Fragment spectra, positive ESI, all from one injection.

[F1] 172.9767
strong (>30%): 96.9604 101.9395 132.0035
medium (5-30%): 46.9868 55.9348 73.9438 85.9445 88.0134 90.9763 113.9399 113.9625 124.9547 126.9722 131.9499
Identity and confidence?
Reads as inorganic or metal-containing ion. RT 3 s.

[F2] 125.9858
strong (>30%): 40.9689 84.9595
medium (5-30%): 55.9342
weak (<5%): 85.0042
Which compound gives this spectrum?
Reads as inorganic or metal-containing ion. RT 7 s.

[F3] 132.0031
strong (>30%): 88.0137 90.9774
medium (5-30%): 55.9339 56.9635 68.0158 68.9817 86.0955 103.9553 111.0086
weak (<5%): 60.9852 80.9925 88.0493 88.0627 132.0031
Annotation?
Reads as salt cluster ion (C3H4NO2Na2+). This scan alone may not settle the call. RT 23 s.

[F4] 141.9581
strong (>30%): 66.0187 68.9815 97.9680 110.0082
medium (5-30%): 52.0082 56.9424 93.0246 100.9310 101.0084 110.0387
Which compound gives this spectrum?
Reads as inorganic or metal-containing ion. RT 24 s.

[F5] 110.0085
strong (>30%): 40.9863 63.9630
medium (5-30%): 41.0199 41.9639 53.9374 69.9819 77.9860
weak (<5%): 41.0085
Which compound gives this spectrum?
Tentative composition CH4NO5+. This scan alone may not settle the call. Some main peaks are unassigned, so the spectrum may be mixed. RT 24 s.

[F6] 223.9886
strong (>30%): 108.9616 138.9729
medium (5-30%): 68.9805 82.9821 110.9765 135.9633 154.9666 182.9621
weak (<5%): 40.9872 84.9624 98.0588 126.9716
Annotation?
Reads as inorganic or metal-containing ion. RT 25 s.

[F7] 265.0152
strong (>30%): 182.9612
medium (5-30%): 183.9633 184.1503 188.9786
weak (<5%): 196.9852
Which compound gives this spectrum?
Reads as inorganic or metal-containing ion. RT 26 s.

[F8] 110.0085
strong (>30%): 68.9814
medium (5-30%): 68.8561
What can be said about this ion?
Tentative composition CH4NO5+. This scan alone may not settle the call. Some main peaks are unassigned, so the spectrum may be mixed. RT 27 s.

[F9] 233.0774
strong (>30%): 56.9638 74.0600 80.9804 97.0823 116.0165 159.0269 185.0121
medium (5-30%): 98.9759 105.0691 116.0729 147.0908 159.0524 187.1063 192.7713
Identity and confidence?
By mass alone: 105.0691 C8H9+, 74.0600 C3H8NO+. No confident formula. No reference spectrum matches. RT 38 s.

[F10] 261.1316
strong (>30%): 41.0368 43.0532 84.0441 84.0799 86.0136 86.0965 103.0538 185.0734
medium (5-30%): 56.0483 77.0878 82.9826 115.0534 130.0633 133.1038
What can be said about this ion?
By mass alone: 115.0534 C9H7+, 103.0538 C8H7+, 86.0965 C5H12N+, 84.0799 C5H10N+, 84.0441 C4H6NO+, 56.0483 C3H6N+, 43.0532 C3H7+. No confident formula. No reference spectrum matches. RT 40 s.

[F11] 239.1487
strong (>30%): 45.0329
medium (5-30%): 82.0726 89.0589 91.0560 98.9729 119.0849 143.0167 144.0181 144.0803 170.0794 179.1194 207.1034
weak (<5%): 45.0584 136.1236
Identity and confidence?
[M+H]+ of C10H22O6; best candidate, uncertain: pentaethylene glycol, OCCOCCOCCOCCOCCO. This scan alone may not settle the call. RT 41 s.
Peak formulas, by exact mass: m/z 45.0329 C2H5O+; m/z 89.0589 C4H9O2+; m/z 119.0849 C9H11+
Structure candidates for C10H22O6 [M+H]+, most likely first: pentaethylene glycol, OCCOCCOCCOCCOCCO: 0.61; none of these: 0.39

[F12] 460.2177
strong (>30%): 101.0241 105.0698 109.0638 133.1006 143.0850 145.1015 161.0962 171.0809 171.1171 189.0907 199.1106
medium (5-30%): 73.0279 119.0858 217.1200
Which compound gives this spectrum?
C21H34NO10+; most likely C21H30O10 as [M+NH4]+. No structure assigned. RT 53 s.
Peak formulas, by exact mass: m/z 73.0279 C3H5O2+; m/z 101.0241 C4H5O3+; m/z 105.0698 C8H9+; m/z 109.0638 C7H9O+; m/z 119.0858 C9H11+; m/z 133.1006 C10H13+; m/z 143.0850 C11H11+; m/z 145.1015 C11H13+; m/z 161.0962 C11H13O+; m/z 171.0809 C12H11O+; m/z 171.1171 C13H15+; m/z 189.0907 C12H13O2+; m/z 199.1106 C14H15O+

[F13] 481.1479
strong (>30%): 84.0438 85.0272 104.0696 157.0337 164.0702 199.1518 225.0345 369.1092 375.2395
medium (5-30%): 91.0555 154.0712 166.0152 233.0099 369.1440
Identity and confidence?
Tentative composition C21H30KO10+. Another ion of the same compound would help confirm this. Some main peaks are unassigned, so the spectrum may be mixed. RT 54 s.

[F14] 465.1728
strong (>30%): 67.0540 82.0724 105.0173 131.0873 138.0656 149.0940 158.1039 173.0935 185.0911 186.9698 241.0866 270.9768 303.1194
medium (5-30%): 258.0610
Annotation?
Tentative composition C21H30NaO10+. This scan alone may not settle the call. RT 55 s.
Peak formulas, by exact mass: m/z 67.0540 C5H7+; m/z 105.0173 C3H5O4+; m/z 149.0940 C8H14NaO+; m/z 173.0935 C10H14NaO+; m/z 241.0866 C15H13O3+; m/z 303.1194 C15H20NaO5+

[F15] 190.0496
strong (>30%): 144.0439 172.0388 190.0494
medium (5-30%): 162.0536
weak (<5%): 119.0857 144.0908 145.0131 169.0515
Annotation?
Likely Kynurenic acid, O=C(O)c1cc(=O)c2ccccc2[nH]1 (C10H7NO3, [M+H]+). RT 59 s.
Peak formulas, by exact mass: m/z 144.0439 C9H6NO+ loss of CH2O2; m/z 162.0536 C9H8NO2+ loss of CO; m/z 172.0388 C10H6NO2+ loss of H2O; m/z 190.0494 C10H8NO3+ precursor
Structure candidates for C10H7NO3 [M+H]+, most likely first: Kynurenic acid, O=C(O)c1cc(=O)c2ccccc2[nH]1: 0.77; 8-hydroxy-2-quinolinecarboxylic acid, O=C(O)c1ccc2cccc(O)c2n1: 0.04; none of these: 0.19

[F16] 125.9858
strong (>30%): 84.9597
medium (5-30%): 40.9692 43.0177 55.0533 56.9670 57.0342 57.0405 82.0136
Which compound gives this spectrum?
Reads as inorganic or metal-containing ion. RT 61 s.

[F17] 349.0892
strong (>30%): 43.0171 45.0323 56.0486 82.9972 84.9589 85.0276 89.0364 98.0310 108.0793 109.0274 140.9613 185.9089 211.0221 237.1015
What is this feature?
By mass alone: 85.0276 C4H5O2+, 56.0486 C3H6N+, 45.0323 C2H5O+, 43.0171 C2H3O+. No confident formula. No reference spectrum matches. RT 66 s.

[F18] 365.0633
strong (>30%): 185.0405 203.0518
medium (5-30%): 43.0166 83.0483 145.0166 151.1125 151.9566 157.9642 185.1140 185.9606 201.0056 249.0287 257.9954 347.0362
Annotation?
Tentative composition C15H18KO8+. Another ion of the same compound would help confirm this. RT 66 s.

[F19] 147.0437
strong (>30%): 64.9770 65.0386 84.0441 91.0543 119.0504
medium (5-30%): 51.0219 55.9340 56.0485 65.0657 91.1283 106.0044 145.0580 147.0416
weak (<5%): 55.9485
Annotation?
Ion formula C9H7O2+; adduct and structure open. This scan alone may not settle the call. RT 73 s.
Peak formulas, by exact mass: m/z 51.0219 C4H3+ loss of C5H4O2; m/z 65.0386 C5H5+ loss of C4H2O2; m/z 91.0543 C7H7+ loss of C2O2

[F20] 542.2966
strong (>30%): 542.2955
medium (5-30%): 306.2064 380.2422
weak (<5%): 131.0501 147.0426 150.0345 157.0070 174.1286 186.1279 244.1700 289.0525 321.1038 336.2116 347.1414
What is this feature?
Losses from the precursor: C6H10O5 to 380.2422. No confident formula. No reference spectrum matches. RT 81 s.

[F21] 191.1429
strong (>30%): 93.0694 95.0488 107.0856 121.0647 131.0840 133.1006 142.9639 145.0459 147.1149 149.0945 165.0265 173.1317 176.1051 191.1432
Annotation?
C13H19O+; most likely C13H18O as [M+H]+. No structure assigned. RT 81 s.
Peak formulas, by exact mass: m/z 93.0694 C7H9+ loss of C6H10O; m/z 95.0488 C6H7O+ loss of C7H12; m/z 107.0856 C8H11+ loss of C5H8O; m/z 121.0647 C8H9O+ loss of C5H10; m/z 131.0840 C10H11+ loss of C3H8O; m/z 133.1006 C10H13+ loss of C3H6O; m/z 149.0945 C10H13O+ loss of C3H6; m/z 173.1317 C13H17+ loss of H2O; m/z 191.1432 C13H19O+ precursor
Structure candidates for C13H18O [M+H]+, most likely first: 4-[(E)-but-2-enylidene]-3,5,5-trimethylcyclohex-2-en-1-one, CC=CC=C1C(C)=CC(=O)CC1(C)C: 0.33; C=C(C)C1CC(=O)C2(C)C=CCC2C1: 0.09; none of these: 0.58

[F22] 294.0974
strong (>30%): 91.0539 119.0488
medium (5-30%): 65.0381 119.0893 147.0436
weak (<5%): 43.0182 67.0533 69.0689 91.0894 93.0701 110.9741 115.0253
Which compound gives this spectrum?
Tentative composition C14H16NO6+. RT 82 s.
Peak formulas, by exact mass: m/z 65.0381 C5H5+; m/z 91.0539 C7H7+; m/z 119.0488 C8H7O+; m/z 147.0436 C9H7O2+

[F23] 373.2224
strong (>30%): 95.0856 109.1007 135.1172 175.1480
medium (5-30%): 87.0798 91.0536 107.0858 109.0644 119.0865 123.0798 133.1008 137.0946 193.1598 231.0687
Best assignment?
C19H33O7+; most likely C19H32O7 as [M+H]+. No structure assigned. Class: Fatty Acyls. RT 89 s.
Peak formulas, by exact mass: m/z 87.0798 C5H11O+; m/z 91.0536 C7H7+; m/z 95.0856 C7H11+; m/z 107.0858 C8H11+; m/z 109.0644 C7H9O+; m/z 109.1007 C8H13+; m/z 123.0798 C8H11O+; m/z 133.1008 C10H13+; m/z 135.1172 C10H15+; m/z 137.0946 C9H13O+; m/z 175.1480 C13H19+
Structure candidates for C19H32O7 [M+H]+, most likely first: CC1=CC(=O)CC(C)(C)C1CCC(C)OC1OC(CO)C(O)C(O)C1O: 0.12; none of these: 0.88

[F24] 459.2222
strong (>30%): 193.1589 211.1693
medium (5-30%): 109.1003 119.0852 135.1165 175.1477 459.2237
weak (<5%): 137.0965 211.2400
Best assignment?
Tentatively CC1=CC(=O)CC(C)(C)C1CCC(C)OC1OC(COC(=O)CC(=O)O)C(O)C(O)C1O or a related isomer (C22H34O10, [M+H]+). RT 91 s.
Peak formulas, by exact mass: m/z 109.1003 C8H13+; m/z 119.0852 C9H11+; m/z 135.1165 C10H15+; m/z 137.0965 C9H13O+; m/z 175.1477 C13H19+; m/z 193.1589 C13H21O+; m/z 211.1693 C13H23O2+; m/z 459.2237 C22H35O10+ precursor
Structure candidates for C22H34O10 [M+H]+, most likely first: CC1=CC(=O)CC(C)(C)C1CCC(C)OC1OC(COC(=O)CC(=O)O)C(O)C(O)C1O: 0.68; none of these: 0.32

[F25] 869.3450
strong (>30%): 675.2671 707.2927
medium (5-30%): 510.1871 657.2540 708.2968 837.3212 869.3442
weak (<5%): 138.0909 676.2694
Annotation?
C42H53N4O16+; most likely C42H52N4O16 as [M+H]+. No structure assigned. Class: Tetrapyrroles and derivatives. RT 93 s.
Peak formulas, by exact mass: m/z 837.3212 C41H49N4O15+ loss of CH4O; m/z 869.3442 C42H53N4O16+ precursor

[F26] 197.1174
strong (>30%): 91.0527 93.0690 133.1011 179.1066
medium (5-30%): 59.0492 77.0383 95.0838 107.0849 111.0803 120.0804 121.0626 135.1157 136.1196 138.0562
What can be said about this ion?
Losses from the precursor: H2O to 179.1066, CH2O2 + H2O to 133.1011. Tentative formulas, best first: C11H17O3+ (score 0.88, explains 60%). If C11H17O3+: assigned ions: 179.1066 C11H15O2+, 135.1157 C10H15+, 133.1011 C10H13+, 111.0803 C7H11O+, 107.0849 C8H11+, 93.0690 C7H9+, 77.0383 C6H5+, 59.0492 C3H7O+. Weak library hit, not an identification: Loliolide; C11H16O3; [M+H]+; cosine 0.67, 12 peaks. RT 93 s.

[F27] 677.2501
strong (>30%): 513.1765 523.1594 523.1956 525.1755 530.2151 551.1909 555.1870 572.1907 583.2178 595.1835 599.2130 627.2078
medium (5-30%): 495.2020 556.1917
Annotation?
Tentative formulas, best first: C30H47O13P2+ (score 0.19, explains 100%). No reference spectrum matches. RT 94 s.

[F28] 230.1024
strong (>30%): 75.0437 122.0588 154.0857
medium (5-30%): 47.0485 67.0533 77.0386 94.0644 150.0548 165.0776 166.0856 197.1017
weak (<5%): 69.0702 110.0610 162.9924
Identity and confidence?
Tentative composition C10H16NO5+. RT 94 s.
Peak formulas, by exact mass: m/z 47.0485 C2H7O+; m/z 67.0533 C5H7+; m/z 69.0702 C5H9+; m/z 75.0437 C3H7O2+; m/z 77.0386 C6H5+; m/z 94.0644 C6H8N+; m/z 122.0588 C7H8NO+; m/z 150.0548 C8H8NO2+ loss of C2H8O3; m/z 154.0857 C8H12NO2+ loss of C2H4O3; m/z 165.0776 C9H11NO2+•; m/z 166.0856 C9H12NO2+ loss of CH2O2 + H2O

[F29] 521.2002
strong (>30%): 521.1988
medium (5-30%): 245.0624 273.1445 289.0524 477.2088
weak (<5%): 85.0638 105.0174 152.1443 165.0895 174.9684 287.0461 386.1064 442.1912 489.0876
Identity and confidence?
Tentative composition C24H34NaO11+. RT 94 s.
Peak formulas, by exact mass: m/z 85.0638 C5H9O+; m/z 105.0174 C3H5O4+; m/z 165.0895 C10H13O2+; m/z 245.0624 C8H14NaO7+; m/z 273.1445 C15H22NaO3+; m/z 477.2088 C23H34NaO9+ loss of CO2; m/z 521.1988 C24H34NaO11+ precursor

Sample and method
Sample origin: Thapsia garganica
Preparation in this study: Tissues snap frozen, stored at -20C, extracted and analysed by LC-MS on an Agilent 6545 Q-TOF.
Dataset: Thapsia Chemical Defense
Repository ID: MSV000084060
